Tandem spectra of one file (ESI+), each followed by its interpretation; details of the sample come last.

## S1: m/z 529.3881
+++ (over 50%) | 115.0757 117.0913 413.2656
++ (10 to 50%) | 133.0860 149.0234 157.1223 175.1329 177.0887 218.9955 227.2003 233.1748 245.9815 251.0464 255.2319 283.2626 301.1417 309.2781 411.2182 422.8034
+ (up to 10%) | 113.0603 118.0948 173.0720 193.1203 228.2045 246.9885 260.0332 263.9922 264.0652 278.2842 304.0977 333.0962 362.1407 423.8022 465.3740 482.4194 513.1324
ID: Fragments with one fitting formula: 117.0913 C6H13O2+, 115.0757 C6H11O2+, 113.0603 C6H9O2+. No confident formula. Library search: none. Observed at 49.4 min.

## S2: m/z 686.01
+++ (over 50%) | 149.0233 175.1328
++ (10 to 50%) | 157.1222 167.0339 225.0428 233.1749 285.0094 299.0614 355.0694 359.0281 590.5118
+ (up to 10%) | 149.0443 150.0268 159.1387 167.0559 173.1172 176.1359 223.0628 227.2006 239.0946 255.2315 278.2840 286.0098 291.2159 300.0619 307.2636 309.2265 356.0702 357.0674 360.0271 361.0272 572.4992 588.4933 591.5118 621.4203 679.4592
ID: Likely siloxane background ion. This scan alone may not settle the call. (p = 0.93). Observed at 49.4 min.

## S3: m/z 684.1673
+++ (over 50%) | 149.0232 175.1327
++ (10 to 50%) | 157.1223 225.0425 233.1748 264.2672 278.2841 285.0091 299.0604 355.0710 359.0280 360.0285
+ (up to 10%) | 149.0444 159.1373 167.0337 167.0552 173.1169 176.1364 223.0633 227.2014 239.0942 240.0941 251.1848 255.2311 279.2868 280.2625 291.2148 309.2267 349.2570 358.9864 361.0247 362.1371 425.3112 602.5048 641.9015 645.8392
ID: Likely siloxane background ion. This scan alone may not settle the call. (p = 0.93). Observed at 49.4 min.

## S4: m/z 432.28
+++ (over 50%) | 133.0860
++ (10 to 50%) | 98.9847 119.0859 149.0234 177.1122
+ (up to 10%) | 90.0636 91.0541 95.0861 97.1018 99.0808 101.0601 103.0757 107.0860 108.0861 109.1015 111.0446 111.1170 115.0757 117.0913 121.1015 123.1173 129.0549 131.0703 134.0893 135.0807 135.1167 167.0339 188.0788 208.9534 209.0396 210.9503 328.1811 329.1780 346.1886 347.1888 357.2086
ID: Fragments with one fitting formula: 135.0807 C9H11O+, 119.0859 C9H11+, 117.0913 C6H13O2+, 95.0861 C7H11+. No confident formula. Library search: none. Observed at 49.1 min.

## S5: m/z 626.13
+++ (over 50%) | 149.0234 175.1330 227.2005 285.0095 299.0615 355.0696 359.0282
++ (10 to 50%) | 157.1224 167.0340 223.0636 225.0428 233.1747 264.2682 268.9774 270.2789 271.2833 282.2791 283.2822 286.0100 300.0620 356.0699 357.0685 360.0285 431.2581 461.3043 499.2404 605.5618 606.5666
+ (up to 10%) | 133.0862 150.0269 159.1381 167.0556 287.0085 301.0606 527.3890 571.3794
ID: Likely siloxane background ion. (p = 0.95). Observed at 49.2 min.

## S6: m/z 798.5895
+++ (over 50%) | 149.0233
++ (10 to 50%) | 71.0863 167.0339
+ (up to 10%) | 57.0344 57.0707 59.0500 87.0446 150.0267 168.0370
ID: Fragments with one fitting formula: 71.0863 C5H11+, 59.0500 C3H7O+. No confident formula. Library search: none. Observed at 49.3 min.

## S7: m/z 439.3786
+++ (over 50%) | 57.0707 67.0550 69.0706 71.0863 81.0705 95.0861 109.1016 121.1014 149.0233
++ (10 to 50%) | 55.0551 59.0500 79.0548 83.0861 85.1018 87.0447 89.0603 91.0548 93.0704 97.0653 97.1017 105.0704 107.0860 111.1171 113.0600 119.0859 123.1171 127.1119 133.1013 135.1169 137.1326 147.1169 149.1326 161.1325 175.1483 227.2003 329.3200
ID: Fragments with one fitting formula: 127.1119 C8H15O+, 123.1171 C9H15+, 121.1014 C9H13+, 119.0859 C9H11+, 113.0600 C6H9O2+, 111.1171 C8H15+, 109.1016 C8H13+, 107.0860 C8H11+, 105.0704 C8H9+, 97.1017 C7H13+, 97.0653 C6H9O+, 95.0861 C7H11+, 93.0704 C7H9+, 91.0548 C7H7+, 89.0603 C4H9O2+, 87.0447 C4H7O2+, 85.1018 C6H13+, 83.0861 C6H11+, 81.0705 C6H9+, 79.0548 C6H7+, 71.0863 C5H11+, 69.0706 C5H9+, 67.0550 C5H7+, 59.0500 C3H7O+. Possible markers: 91.0548 (benzyl or tropylium), 89.0603 (polyethylene glycol unit). No confident formula. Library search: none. Observed at 49.3 min.

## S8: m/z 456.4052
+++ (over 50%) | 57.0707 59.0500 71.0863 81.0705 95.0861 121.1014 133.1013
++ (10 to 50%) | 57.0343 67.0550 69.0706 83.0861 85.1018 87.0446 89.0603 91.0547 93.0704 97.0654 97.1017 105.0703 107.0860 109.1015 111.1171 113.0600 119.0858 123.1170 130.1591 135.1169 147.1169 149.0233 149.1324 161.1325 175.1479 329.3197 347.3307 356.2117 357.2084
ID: Fragments with one fitting formula: 130.1591 C8H20N+, 123.1170 C9H15+, 121.1014 C9H13+, 119.0858 C9H11+, 113.0600 C6H9O2+, 111.1171 C8H15+, 109.1015 C8H13+, 107.0860 C8H11+, 105.0703 C8H9+, 97.1017 C7H13+, 97.0654 C6H9O+, 95.0861 C7H11+, 93.0704 C7H9+, 91.0547 C7H7+, 89.0603 C4H9O2+, 87.0446 C4H7O2+, 85.1018 C6H13+, 83.0861 C6H11+, 81.0705 C6H9+, 71.0863 C5H11+, 69.0706 C5H9+, 67.0550 C5H7+, 59.0500 C3H7O+, 57.0343 C3H5O+. Possible markers: 91.0547 (benzyl or tropylium), 89.0603 (polyethylene glycol unit). No confident formula. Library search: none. Observed at 49.3 min.

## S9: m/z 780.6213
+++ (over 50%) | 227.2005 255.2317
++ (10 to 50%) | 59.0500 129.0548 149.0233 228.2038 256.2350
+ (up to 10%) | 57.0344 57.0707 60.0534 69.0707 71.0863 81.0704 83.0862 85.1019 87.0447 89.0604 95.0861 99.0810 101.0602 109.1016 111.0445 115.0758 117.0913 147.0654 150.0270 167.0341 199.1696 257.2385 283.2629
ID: Fragments with one fitting formula: 129.0548 C6H9O3+, 111.0445 C6H7O2+, 71.0863 C5H11+, 59.0500 C3H7O+, 57.0707 C4H9+. No confident formula. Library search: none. Observed at 49.1 min.

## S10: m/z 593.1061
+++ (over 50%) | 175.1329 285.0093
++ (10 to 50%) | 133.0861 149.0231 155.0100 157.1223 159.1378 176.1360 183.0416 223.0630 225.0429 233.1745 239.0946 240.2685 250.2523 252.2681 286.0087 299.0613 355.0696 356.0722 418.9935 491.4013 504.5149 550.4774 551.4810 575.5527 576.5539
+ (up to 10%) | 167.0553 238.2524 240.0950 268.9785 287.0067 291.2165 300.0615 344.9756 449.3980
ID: Likely siloxane background ion. (p = 0.95). Observed at 49.5 min.

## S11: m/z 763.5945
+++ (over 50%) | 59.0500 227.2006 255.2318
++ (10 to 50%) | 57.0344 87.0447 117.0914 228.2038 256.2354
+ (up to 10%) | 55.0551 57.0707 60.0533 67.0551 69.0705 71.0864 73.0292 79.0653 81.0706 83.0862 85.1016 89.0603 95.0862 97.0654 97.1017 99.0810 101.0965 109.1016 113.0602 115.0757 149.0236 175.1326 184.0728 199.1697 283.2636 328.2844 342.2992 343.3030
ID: Fragments with one fitting formula: 117.0914 C6H13O2+, 115.0757 C6H11O2+, 99.0810 C6H11O+, 87.0447 C4H7O2+. No confident formula. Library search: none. Observed at 49.2 min.

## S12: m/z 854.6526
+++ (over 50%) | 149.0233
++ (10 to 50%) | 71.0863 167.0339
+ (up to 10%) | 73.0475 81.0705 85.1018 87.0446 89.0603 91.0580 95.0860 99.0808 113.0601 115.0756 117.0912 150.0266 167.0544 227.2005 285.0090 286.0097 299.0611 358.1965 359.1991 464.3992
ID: Fragments with one fitting formula: 85.1018 C6H13+, 71.0863 C5H11+. No confident formula. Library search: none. Observed at 49.2 min.

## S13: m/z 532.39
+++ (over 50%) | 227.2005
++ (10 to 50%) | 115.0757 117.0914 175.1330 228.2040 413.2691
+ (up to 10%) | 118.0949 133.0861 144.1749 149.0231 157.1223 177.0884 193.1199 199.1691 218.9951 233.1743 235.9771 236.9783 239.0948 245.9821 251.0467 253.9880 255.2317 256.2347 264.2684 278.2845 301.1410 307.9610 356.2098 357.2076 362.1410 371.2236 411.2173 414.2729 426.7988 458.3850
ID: Fragments with one fitting formula: 144.1749 C9H22N+, 117.0914 C6H13O2+, 115.0757 C6H11O2+. No confident formula. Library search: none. Observed at 49.4 min.

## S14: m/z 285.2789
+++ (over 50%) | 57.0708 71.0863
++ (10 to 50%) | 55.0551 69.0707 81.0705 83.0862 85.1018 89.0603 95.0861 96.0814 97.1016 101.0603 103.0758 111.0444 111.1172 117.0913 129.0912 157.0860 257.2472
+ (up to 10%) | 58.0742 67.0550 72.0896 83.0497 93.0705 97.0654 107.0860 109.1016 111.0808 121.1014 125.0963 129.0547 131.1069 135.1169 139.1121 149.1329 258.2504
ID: Fragments with one fitting formula: 129.0912 C7H13O2+, 117.0913 C6H13O2+, 111.1172 C8H15+, 103.0758 C5H11O2+, 101.0603 C5H9O2+, 97.1016 C7H13+, 89.0603 C4H9O2+, 85.1018 C6H13+, 83.0862 C6H11+, 83.0497 C5H7O+, 81.0705 C6H9+, 71.0863 C5H11+, 69.0707 C5H9+, 67.0550 C5H7+. Possible markers: 89.0603 (polyethylene glycol unit). No confident formula. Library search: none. Observed at 49.2 min.

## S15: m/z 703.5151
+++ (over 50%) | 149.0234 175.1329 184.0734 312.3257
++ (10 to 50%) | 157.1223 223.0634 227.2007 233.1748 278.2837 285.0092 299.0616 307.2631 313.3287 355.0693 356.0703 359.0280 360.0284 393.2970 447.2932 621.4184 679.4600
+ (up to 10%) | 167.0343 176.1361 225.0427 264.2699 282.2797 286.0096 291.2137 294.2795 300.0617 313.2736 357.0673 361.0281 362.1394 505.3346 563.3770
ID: Likely siloxane background ion. This scan alone may not settle the call. (p = 0.93). Observed at 49.2 min.

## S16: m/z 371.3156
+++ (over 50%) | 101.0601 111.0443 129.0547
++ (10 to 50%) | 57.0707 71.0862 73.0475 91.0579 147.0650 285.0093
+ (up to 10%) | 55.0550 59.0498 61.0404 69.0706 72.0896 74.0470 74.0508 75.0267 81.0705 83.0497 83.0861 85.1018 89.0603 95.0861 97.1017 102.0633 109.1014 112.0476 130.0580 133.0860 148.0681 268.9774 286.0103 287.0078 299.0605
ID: Fragments with one fitting formula: 111.0443 C6H7O2+, 101.0601 C5H9O2+, 89.0603 C4H9O2+, 83.0497 C5H7O+, 71.0862 C5H11+, 69.0706 C5H9+, 57.0707 C4H9+, 55.0550 C4H7+. No confident formula. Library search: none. Observed at 49.5 min.

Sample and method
Species: Theonella swinhoei
Acquired on: Q Exactive
Study design: Extracts of whole Theonella swinhoei (yellow chemotype) sponge were compared with two Entotheonella-enriched cell fractions obtained by differential centrifugation. The aim is to link the sponge's polyketides and modified peptides to the Entotheonella symbiont.
Strain: yellow chemotype
Material: whole sponge
Title: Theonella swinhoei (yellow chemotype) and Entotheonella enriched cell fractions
